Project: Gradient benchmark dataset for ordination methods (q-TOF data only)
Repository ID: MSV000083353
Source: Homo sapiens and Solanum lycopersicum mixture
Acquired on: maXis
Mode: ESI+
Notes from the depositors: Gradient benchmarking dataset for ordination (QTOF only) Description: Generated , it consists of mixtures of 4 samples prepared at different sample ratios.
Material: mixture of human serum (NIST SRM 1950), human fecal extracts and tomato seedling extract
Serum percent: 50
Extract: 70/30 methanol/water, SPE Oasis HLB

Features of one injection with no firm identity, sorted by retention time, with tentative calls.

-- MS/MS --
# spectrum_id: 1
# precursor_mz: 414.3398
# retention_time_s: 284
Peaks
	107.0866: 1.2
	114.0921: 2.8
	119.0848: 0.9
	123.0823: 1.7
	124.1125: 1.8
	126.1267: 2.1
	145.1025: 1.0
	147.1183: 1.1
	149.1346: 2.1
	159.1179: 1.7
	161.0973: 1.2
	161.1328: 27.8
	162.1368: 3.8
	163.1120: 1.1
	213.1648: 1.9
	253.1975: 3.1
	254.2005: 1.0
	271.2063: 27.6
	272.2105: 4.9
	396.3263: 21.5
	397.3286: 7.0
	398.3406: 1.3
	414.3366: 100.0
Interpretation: [M+H]+ of C27H43NO2; best candidate, uncertain: Solasodine, CC1CCC2(NC1)OC1CC3C4CC=C5CC(O)CCC5(C)C4CCC3(C)C1C2C.
Peak formulas, by exact mass: 414.3366 precursor; 396.3263 C27H42NO+; 271.2063 C19H27O+; 213.1648 C16H21+; 163.1120 C11H15O+; 161.1328 C12H17+; 161.0973 C11H13O+; 159.1179 C12H15+; 124.1125 C8H14N+; 114.0921 C6H12NO+; 107.0866 C8H11+
Chance of each structure for C27H43NO2 [M+H]+: Solasodine, CC1CCC2(NC1)OC1CC3C4CC=C5CC(O)CCC5(C)C4CCC3(C)C1C2C: 0.60; CC1CCC2(NC1)OC1CC3C4CCC5CCC=C(O)C5(C)C4CCC3(C)C1C2C: 0.06; none of these: 0.34

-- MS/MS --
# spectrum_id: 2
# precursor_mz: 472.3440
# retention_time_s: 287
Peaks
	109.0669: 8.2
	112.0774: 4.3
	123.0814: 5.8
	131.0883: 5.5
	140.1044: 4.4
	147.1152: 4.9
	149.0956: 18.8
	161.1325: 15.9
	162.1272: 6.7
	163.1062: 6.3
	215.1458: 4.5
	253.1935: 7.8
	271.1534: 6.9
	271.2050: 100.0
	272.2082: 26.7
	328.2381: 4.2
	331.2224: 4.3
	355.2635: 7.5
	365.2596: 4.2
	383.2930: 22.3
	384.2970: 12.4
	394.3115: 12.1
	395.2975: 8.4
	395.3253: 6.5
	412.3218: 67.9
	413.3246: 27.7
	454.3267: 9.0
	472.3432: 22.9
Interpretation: Fragments with one fitting formula: 161.1325 C12H17+, 123.0814 C8H11O+. No formula scored well. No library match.

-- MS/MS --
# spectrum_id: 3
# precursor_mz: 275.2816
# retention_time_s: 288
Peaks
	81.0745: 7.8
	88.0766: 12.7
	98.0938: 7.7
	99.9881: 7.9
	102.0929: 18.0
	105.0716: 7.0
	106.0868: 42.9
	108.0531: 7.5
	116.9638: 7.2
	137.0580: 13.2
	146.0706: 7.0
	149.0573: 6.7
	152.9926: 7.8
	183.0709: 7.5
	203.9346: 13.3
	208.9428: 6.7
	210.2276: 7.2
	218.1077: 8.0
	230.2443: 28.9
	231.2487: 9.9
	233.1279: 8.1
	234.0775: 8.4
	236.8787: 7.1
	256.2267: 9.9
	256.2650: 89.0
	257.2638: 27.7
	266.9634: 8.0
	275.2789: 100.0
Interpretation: Fragments with one fitting formula: 88.0766 C4H10NO+. No formula scored well. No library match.

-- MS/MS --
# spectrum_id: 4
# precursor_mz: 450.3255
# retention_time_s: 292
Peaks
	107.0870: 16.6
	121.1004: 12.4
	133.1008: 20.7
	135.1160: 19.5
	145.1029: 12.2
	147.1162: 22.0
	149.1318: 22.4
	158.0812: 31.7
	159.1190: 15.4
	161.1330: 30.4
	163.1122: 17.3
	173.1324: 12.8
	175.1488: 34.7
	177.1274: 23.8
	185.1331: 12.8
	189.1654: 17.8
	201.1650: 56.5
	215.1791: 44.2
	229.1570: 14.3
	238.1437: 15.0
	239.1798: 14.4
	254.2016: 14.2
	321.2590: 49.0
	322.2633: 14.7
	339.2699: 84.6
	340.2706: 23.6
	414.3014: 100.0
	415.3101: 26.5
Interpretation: [M+H]+ of C26H43NO5; best candidate, uncertain: Glycoursodeoxycholic acid, CC(CCC(=O)NCC(=O)O)C1CCC2C3C(O)CC4CC(O)CCC4(C)C3CCC12C.
Peak formulas, by exact mass: 415.3101 C26H41NO3+•; 414.3014 C26H40NO3+; 339.2699 C24H35O+; 321.2590 C24H33+; 239.1798 C18H23+; 238.1437 C13H20NO3+; 215.1791 C16H23+; 201.1650 C15H21+; 185.1331 C14H17+; 177.1274 C12H17O+; 175.1488 C13H19+; 173.1324 C13H17+; 163.1122 C11H15O+; 161.1330 C12H17+; 158.0812 C7H12NO3+; 133.1008 C10H13+
Chance of each structure for C26H43NO5 [M+H]+: Glycoursodeoxycholic acid, CC(CCC(=O)NCC(=O)O)C1CCC2C3C(O)CC4CC(O)CCC4(C)C3CCC12C: 0.68; glycodeoxycholic acid, CC(CCC(=O)NCC(=O)O)C1CCC2C3CCC4CC(O)CCC4(C)C3CC(O)C12C: 0.03; none of these: 0.29

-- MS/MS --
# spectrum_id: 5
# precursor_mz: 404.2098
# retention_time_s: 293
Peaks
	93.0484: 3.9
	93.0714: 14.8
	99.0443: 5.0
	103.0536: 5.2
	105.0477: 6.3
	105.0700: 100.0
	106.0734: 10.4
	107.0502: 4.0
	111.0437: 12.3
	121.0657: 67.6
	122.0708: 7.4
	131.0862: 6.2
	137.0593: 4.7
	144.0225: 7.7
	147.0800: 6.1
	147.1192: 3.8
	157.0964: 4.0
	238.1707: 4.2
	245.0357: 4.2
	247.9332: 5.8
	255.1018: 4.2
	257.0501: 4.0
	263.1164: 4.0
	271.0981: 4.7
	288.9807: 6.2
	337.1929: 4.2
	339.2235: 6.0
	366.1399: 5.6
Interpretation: Best ion formula, uncertain: C22H30NO6+.
Peak formulas, by exact mass: 271.0981 C16H15O4+; 255.1018 C16H15O3+; 147.0800 C10H11O+; 137.0593 C8H9O2+; 131.0862 C10H11+; 121.0657 C8H9O+; 111.0437 C6H7O2+; 105.0700 C8H9+; 103.0536 C8H7+; 99.0443 C5H7O2+
Chance of each structure for C22H26O6 [M+NH4]+: Cc1ccc(C2OC3COC(c4ccc(C)cc4)OC3C(C(O)CO)O2)cc1: 0.30; none of these: 0.70

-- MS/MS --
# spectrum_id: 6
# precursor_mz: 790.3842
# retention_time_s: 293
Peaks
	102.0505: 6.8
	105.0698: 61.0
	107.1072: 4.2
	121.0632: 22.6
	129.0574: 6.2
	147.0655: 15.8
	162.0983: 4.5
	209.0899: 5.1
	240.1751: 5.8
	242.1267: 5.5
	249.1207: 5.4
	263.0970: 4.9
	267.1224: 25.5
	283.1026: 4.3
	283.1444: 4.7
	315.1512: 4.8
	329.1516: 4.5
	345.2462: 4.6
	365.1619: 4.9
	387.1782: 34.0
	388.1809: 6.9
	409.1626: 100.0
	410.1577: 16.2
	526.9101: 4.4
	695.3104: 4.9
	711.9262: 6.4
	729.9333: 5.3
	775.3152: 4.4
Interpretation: Best ion formula, uncertain: C44H56NO12+. Another ion of the same compound would help confirm this.

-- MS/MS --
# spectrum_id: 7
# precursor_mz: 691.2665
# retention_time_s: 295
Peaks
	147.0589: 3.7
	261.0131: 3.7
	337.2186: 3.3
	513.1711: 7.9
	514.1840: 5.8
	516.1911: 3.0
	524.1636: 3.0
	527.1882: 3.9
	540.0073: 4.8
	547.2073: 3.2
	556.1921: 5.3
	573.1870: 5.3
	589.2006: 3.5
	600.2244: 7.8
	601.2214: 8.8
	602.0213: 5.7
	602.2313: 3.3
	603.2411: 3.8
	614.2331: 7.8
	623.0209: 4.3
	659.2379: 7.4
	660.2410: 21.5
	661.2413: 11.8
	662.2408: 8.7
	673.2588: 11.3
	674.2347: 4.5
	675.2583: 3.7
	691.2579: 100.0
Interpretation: Best ion formula, uncertain: C32H44NaO15+. A better scan would help confirm this.

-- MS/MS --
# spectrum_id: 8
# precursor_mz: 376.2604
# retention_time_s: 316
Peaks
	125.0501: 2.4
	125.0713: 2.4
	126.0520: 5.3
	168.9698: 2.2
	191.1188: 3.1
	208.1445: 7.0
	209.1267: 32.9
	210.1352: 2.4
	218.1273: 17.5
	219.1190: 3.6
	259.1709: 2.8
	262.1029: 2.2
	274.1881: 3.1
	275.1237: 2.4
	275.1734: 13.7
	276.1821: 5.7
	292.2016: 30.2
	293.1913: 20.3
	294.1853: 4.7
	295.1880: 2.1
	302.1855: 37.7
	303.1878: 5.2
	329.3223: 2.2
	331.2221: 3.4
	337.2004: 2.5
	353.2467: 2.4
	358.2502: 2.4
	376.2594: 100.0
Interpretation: Fragments with one fitting formula: 125.0713 C6H9N2O+. No formula scored well. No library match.

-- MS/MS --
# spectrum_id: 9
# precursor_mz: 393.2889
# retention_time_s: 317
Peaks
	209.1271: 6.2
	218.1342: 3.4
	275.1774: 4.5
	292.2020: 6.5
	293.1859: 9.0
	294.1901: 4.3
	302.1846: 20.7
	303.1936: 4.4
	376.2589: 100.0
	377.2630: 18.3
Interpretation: [M+NH4]+ of C21H33N3O3; a weak lead is CC(C)(C)C(=O)Nc1cc(NC(=O)C(C)(C)C)cc(NC(=O)C(C)(C)C)c1 or something close to it.
Peak formulas, by exact mass: 376.2589 C21H34N3O3+; 293.1859 C16H25N2O3+; 292.2020 C16H26N3O2+; 275.1774 C16H23N2O2+
Chance of each structure for C21H33N3O3 [M+NH4]+: CC(C)(C)C(=O)Nc1cc(NC(=O)C(C)(C)C)cc(NC(=O)C(C)(C)C)c1: 0.38; N-[3,5-bis(2-methylbutanoylamino)phenyl]-2-methylbutanamide, CCC(C)C(=O)Nc1cc(NC(=O)C(C)CC)cc(NC(=O)C(C)CC)c1: 0.05; none of these: 0.57

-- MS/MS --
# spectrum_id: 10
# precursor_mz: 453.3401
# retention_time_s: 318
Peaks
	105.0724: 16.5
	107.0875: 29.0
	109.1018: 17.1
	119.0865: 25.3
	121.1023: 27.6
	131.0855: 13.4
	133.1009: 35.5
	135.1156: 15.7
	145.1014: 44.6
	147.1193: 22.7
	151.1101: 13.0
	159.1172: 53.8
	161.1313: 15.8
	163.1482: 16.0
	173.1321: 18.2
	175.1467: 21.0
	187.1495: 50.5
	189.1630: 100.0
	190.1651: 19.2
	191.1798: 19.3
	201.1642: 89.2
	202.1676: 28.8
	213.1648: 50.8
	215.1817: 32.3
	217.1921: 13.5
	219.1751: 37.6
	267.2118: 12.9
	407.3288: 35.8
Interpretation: Ion formula C30H45O3+; adduct and structure open.
Peak formulas, by exact mass: 267.2118 C20H27+; 219.1751 C15H23O+; 213.1648 C16H21+; 201.1642 C15H21+; 191.1798 C14H23+; 187.1495 C14H19+; 173.1321 C13H17+; 163.1482 C12H19+; 159.1172 C12H15+; 145.1014 C11H13+; 133.1009 C10H13+; 131.0855 C10H11+; 121.1023 C9H13+; 119.0865 C9H11+; 109.1018 C8H13+

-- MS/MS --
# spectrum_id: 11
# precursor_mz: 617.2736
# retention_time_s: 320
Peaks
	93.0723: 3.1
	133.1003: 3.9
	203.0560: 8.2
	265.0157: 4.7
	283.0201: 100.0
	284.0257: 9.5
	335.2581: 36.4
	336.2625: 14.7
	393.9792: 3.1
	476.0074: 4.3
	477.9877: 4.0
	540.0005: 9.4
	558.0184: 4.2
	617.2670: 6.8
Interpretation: A weak lead: LPI 18:3, C27H47O12P, [M+Na]+.
Peak formulas, by exact mass: 617.2670 precursor; 283.0201 C6H13NaO9P+; 203.0560 C8H11O6+

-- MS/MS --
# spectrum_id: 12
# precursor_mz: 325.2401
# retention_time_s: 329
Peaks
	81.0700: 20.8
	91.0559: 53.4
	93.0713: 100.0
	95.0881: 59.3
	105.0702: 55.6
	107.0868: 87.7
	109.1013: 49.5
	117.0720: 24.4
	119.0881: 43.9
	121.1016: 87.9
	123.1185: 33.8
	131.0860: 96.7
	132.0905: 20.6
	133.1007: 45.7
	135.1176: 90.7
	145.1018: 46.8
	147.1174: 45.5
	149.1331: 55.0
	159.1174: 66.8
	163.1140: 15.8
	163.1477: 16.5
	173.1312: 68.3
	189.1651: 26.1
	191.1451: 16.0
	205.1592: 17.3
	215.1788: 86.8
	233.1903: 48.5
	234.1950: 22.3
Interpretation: Ion formula C19H33O4+; adduct and structure open.
Peak formulas, by exact mass: 233.1903 C16H25O+; 205.1592 C14H21O+; 189.1651 C14H21+; 163.1477 C12H19+; 159.1174 C12H15+; 149.1331 C11H17+; 147.1174 C11H15+; 145.1018 C11H13+; 135.1176 C10H15+; 133.1007 C10H13+; 131.0860 C10H11+; 121.1016 C9H13+; 109.1013 C8H13+; 107.0868 C8H11+; 105.0702 C8H9+; 81.0700 C6H9+

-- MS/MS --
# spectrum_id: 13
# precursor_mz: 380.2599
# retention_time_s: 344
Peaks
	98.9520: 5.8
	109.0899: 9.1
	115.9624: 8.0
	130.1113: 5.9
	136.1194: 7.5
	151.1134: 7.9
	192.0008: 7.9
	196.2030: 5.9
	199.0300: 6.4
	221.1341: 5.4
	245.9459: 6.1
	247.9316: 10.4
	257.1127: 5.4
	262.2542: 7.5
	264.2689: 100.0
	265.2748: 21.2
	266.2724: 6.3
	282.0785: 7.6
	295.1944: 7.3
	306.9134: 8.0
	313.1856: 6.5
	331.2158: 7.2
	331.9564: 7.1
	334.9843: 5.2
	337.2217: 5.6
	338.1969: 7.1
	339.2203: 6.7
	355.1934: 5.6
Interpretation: Ion formula C18H39NO5P+; adduct and structure open. Much of the strong signal is not assigned to this ion.

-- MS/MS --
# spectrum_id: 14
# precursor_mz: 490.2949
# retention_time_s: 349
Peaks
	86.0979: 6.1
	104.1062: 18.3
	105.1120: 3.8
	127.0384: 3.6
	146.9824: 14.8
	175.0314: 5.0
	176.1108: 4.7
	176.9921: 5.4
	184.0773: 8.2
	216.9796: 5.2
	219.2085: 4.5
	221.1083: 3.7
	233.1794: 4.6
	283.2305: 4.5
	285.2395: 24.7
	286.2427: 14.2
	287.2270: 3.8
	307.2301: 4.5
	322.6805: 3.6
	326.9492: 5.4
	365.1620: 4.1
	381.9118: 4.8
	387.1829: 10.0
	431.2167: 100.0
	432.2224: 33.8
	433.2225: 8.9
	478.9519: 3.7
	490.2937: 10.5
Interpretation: A weak lead: LPC 14:0, C22H46NO7P, [M+Na]+. Another ion of the same compound would help confirm this.
Peak formulas, by exact mass: 490.2937 precursor; 431.2167 C19H37NaO7P+; 176.9921 C3H7NaO5P+; 146.9824 C2H5NaO4P+

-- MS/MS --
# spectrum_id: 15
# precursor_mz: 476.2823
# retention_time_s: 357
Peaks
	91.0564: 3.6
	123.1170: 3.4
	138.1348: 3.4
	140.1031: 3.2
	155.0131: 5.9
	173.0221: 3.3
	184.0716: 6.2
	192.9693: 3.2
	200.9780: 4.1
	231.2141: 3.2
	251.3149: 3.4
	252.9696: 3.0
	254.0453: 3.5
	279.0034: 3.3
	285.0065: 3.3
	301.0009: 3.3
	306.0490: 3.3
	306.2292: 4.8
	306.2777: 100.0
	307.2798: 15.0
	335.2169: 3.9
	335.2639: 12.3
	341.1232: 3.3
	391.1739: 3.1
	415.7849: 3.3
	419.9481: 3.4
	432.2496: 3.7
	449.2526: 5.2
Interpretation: Best ion formula, uncertain: C23H43NO7P+. A better scan would help confirm this.

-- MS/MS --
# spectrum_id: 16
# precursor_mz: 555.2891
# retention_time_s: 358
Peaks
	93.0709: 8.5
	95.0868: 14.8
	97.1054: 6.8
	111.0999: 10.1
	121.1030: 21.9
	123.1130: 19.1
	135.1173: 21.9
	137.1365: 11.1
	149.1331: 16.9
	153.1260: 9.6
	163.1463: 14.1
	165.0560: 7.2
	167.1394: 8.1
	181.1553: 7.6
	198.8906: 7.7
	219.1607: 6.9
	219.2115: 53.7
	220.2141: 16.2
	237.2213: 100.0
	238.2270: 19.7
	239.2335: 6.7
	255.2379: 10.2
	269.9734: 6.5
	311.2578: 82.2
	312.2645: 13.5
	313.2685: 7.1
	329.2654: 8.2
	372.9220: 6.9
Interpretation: Fragments with one fitting formula: 149.1331 C11H17+, 135.1173 C10H15+. No formula scored well. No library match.

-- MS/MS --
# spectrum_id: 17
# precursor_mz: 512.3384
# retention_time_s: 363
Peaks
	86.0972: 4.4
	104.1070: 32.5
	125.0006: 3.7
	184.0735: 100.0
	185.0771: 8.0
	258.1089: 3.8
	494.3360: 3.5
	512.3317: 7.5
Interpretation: A weak lead: LPC 16:0;O, C24H50NO8P, [M+H]+.
Peak formulas, by exact mass: 512.3317 precursor; 184.0735 C5H15NO4P+; 104.1070 C5H14NO+; 86.0972 C5H12N+

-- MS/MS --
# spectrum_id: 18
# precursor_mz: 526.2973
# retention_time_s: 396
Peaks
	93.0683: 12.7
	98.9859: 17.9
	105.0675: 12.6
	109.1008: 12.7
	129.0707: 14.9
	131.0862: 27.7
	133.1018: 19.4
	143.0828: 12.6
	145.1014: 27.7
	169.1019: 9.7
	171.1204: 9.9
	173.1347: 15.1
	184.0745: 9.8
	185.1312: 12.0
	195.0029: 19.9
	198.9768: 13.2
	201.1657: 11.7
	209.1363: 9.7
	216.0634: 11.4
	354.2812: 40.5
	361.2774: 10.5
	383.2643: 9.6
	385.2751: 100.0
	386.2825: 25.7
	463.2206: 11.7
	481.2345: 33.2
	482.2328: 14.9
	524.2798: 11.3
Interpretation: Best ion formula, uncertain: C27H45NO7P+. Class: Glycerophospholipids.
Peak formulas, by exact mass: 482.2328 C24H37NO7P+; 481.2345 C25H38O7P+; 386.2825 C21H41NO3P+; 385.2751 C25H37O3+; 361.2774 C26H35N+•; 354.2812 C24H36NO+; 216.0634 C5H15NO6P+; 184.0745 C5H15NO4P+; 169.1019 C13H13+; 145.1014 C11H13+; 133.1018 C10H13+; 131.0862 C10H11+; 129.0707 C10H9+; 109.1008 C8H13+

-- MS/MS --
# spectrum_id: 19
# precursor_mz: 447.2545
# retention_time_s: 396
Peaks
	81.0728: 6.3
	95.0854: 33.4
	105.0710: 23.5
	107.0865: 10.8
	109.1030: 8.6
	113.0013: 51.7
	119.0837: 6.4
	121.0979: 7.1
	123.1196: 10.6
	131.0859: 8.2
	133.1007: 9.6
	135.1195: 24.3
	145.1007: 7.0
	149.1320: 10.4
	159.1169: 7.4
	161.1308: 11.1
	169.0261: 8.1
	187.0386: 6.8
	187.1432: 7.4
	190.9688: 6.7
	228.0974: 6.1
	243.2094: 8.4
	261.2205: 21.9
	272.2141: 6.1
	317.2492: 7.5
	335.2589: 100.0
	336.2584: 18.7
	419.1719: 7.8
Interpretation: C22H40O7P+; most likely C22H39O7P as [M+H]+. No structure assigned. A better scan would help confirm this.
Peak formulas, by exact mass: 335.2589 C21H35O3+; 317.2492 C21H33O2+; 187.0386 C11H7O3+; 169.0261 C4H10O5P+; 159.1169 C12H15+; 149.1320 C11H17+; 145.1007 C11H13+; 133.1007 C10H13+; 131.0859 C10H11+; 107.0865 C8H11+; 105.0710 C8H9+; 95.0854 C7H11+
Chance of each structure for C22H39O7P [M+H]+: CCC=CCC=CCC=CCCCCCCCC(=O)OCC(O)COP(=O)(O)OC (in silico): 0.18; none of these: 0.82
